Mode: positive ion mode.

{"Id": 1, "Z": "1+", "PrecursorMz": 234.1603, "mz_values": [234.1609, 83.0607, 109.0764, 70.0655, 217.1329, 97.0651, 199.0978, 138.1280, 152.1071, 111.0807, 153.0913, 207.1864, 111.0443, 171.1021, 216.1141, 217.0990, 125.0964, 139.0757, 123.0920, 216.1387, 189.1025, 215.1183, 174.0923, 203.1190, 84.0812, 141.1027, 181.0865, 135.0921, 145.0766, 162.0913, 190.0984, 202.0849, 96.0807, 137.1073, 122.0971, 120.0809], "intensity_values": [100, 72, 35, 34, 25, 21, 16, 16, 15, 15, 15, 13, 13, 13, 12, 11, 11, 11, 10, 10, 10, 9, 9, 8, 8, 8, 7, 7, 6, 6, 6, 6, 5, 5, 5, 5], "ann": ["precursor", "C4H7N2+", "C6H9N2+", "C4H8N+", "", "C6H9O+", "", "C9H16N+ loss of C4H4N2O", "C9H14NO+ loss of C4H6N2", "C7H11O+", "", "", "", "", "", "", "C8H13O+", "", "C7H11N2+", "", "C11H13N2O+ loss of C2H7N", "", "C11H12NO+ loss of C2H8N2", "C12H15N2O+ loss of CH5N", "C5H10N+", "C7H13N2O+ loss of C6H7N", "", "C8H11N2+ loss of C5H9NO", "C9H9N2+ loss of C4H11NO", "C10H12NO+ loss of C3H8N2", "C10H12N3O+ loss of C3H8", "", "C6H10N+", "C8H13N2+ loss of C5H7NO", "C8H12N+", "C8H10N+"]}
Call: Best ion formula, uncertain: C13H20N3O+. RT = 126 s

{"Id": 2, "Z": "1+", "PrecursorMz": 197.1653, "mz_values": [115.0869, 98.0602, 70.0655, 57.0704, 181.1332, 85.0649, 171.1131, 182.1179, 128.1069, 97.0762, 96.0812, 111.0555, 84.0810, 123.0807, 129.1025, 124.0955, 135.0806, 138.0917, 139.0863, 154.1223, 126.0550, 140.1072, 116.0909, 181.0987, 70.0624, 153.1385, 169.8583, 98.0964, 130.9666, 175.8256, 112.0755, 59.0587, 111.0807, 113.0064, 182.0970, 167.1537], "intensity_values": [100, 20, 16, 10, 10, 8, 8, 6, 5, 5, 5, 4, 4, 4, 4, 3, 3, 3, 3, 3, 3, 3, 3, 3, 3, 2, 2, 2, 2, 2, 2, 2, 2, 2, 2, 2], "ann": ["C5H11N2O+ loss of C6H10", "C5H8NO+ loss of C6H13N", "C4H8N+", "C4H9+", "C10H17N2O+ loss of CH4", "C5H9O+", "", "", "C7H14NO+ loss of C4H7N", "C5H9N2+", "C6H10N+", "C5H7N2O+ loss of C6H14", "C5H10N+", "", "", "", "", "", "", "", "", "", "", "", "", "", "", "", "", "", "", "", "", "", "", ""]}
Call: Best ion formula, uncertain: C11H21N2O+. RT = 130 s

{"Id": 3, "Z": "1+", "PrecursorMz": 122.0967, "mz_values": [122.0967, 93.0575, 94.0652, 107.0732, 67.0547, 79.0546, 105.0697, 91.9985, 60.9498], "intensity_values": [100, 13, 5, 3, 2, 1, 1, 1, 1], "ann": ["precursor", "C6H7N+•", "C6H8N+ loss of C2H4", "C7H9N+•", "C5H7+ loss of C3H5N", "C6H7+ loss of C2H5N", "C8H9+ loss of NH3", "", ""]}
Call: C8H12N+; most likely C8H11N as [M+H]+. No structure assigned. RT = 137 s.
Ranked candidates for C8H11N [M+H]+: N-ethylaniline, CCNc1ccccc1 0.29; 4-ethylaniline, CCc1ccc(N)cc1 0.08; not listed 0.63

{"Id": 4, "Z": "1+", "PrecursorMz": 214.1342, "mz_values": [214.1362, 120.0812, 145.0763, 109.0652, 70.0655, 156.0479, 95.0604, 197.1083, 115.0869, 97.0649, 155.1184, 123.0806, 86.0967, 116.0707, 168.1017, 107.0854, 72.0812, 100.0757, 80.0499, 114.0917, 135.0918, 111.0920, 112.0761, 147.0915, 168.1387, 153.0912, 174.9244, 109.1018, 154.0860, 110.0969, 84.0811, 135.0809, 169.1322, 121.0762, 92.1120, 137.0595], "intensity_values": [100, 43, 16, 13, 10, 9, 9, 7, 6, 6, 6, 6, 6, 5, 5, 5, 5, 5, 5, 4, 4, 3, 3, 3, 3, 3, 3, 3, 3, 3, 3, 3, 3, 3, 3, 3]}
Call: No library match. No confident formula. Neutral losses: NH3 to 197.1083. By mass alone: 147.0915 C9H11N2+, 145.0763 C9H9N2+, 135.0918 C8H11N2+, 135.0809 C9H11O+, 121.0762 C7H9N2+, 120.0812 C8H10N+, 110.0969 C7H12N+, 107.0854 C8H11+, 95.0604 C5H7N2+, 86.0967 C5H12N+, 84.0811 C5H10N+, 80.0499 C5H6N+, 72.0812 C4H10N+, 70.0655 C4H8N+. RT = 138 s

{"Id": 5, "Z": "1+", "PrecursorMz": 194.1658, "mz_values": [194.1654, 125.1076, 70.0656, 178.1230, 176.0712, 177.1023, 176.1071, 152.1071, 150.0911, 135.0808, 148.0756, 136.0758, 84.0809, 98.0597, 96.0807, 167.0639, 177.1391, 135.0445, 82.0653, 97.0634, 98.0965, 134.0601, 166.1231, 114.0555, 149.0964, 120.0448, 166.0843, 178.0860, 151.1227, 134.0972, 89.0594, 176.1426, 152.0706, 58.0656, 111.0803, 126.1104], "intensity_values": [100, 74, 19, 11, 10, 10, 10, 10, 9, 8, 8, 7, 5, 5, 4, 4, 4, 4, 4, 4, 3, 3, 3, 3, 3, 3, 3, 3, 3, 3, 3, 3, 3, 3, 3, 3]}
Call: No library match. Tentative formulas, best first: C11H20N3+, score 0.14. By mass alone: 125.1076 C7H13N2+, 96.0807 C6H10N+, 84.0809 C5H10N+, 70.0656 C4H8N+. RT = 146 s

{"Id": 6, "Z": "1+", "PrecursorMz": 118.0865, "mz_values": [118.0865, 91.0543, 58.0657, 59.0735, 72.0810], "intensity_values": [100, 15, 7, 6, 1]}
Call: Ion formula C5H12NO2+; adduct and structure open. RT = 151 s

{"Id": 7, "Z": "1+", "PrecursorMz": 209.1653, "mz_values": [209.1647, 116.0707, 70.0655, 178.1228, 110.0714, 164.1080, 150.1278, 134.0970, 192.1023, 192.1385, 191.0821, 111.0920, 148.1125, 181.1338, 94.0288, 122.0968, 150.0917, 163.0862, 191.1190, 139.1126, 167.1191, 124.0760, 149.0966, 191.1552, 110.0604, 71.0689, 136.0757, 84.0809, 149.1074, 81.0702, 165.1018, 96.0805, 177.1399, 72.0810, 165.0047, 151.0758], "intensity_values": [100, 87, 60, 55, 55, 32, 32, 31, 29, 26, 25, 25, 25, 20, 19, 17, 16, 16, 15, 13, 13, 13, 13, 13, 12, 11, 11, 10, 9, 9, 9, 9, 9, 9, 9, 9], "ann": ["precursor", "", "C4H8N+", "C11H16NO+ loss of CH5N", "", "C10H14NO+ loss of C2H7N", "C10H16N+ loss of C2H5NO", "C9H12N+ loss of C3H9NO", "", "C12H18NO+ loss of NH3", "", "C6H11N2+ loss of C6H10O", "C10H14N+ loss of C2H7NO", "C10H17N2O+ loss of C2H4", "C5H4NO+", "C8H12N+ loss of C4H9NO", "C9H12NO+ loss of C3H9N", "", "", "C9H15O+ loss of C3H6N2", "C9H15N2O+ loss of C3H6", "C7H10NO+ loss of C5H11N", "C10H13O+ loss of C2H8N2", "C12H19N2+ loss of H2O", "C6H8NO+ loss of C6H13N", "", "C8H10NO+ loss of C4H11N", "C5H10N+", "C9H13N2+ loss of C3H8O", "C6H9+", "C9H13N2O+ loss of C3H8", "C6H10N+", "C11H17N2+ loss of CH4O", "C4H10N+", "", ""]}
Call: Best ion formula, uncertain: C12H21N2O+. This ion alone may not settle the call. RT = 151 s

{"Id": 8, "Z": "1+", "PrecursorMz": 196.1813, "mz_values": [127.1233, 196.1814, 98.0602, 104.0707, 70.0656, 58.0656, 169.1338, 150.0916, 94.0290, 152.1075, 178.0868, 122.0602, 110.0966, 164.1072, 126.0551, 81.0336, 138.0923, 86.0968, 151.0961, 84.0809, 109.1012, 123.0804, 95.0855, 137.0969, 72.0810, 136.0760, 178.1230, 179.1200, 68.0499], "intensity_values": [100, 73, 25, 22, 15, 14, 10, 10, 8, 8, 7, 7, 6, 5, 5, 4, 4, 3, 3, 3, 3, 3, 3, 3, 2, 2, 2, 2, 2], "ann": ["C7H15N2+ loss of C4H7N", "precursor", "", "", "C4H8N+", "C3H8N+", "", "", "", "", "", "", "C7H12N+ loss of C4H10N2", "", "", "", "", "", "", "", "", "", "", "", "", "", "", "", ""]}
Call: Best ion formula, uncertain: C11H22N3+. This spectrum alone may not be enough to confirm it. RT = 152 s

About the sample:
Organism: Homo sapiens
Instrument: Q Exactive
Study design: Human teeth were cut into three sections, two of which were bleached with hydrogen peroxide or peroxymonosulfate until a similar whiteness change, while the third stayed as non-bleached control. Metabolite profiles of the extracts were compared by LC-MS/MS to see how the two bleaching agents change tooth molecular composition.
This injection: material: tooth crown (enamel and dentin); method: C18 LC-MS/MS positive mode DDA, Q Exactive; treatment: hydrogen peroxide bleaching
Data set: phase 3 300 human teeth samples
Tags: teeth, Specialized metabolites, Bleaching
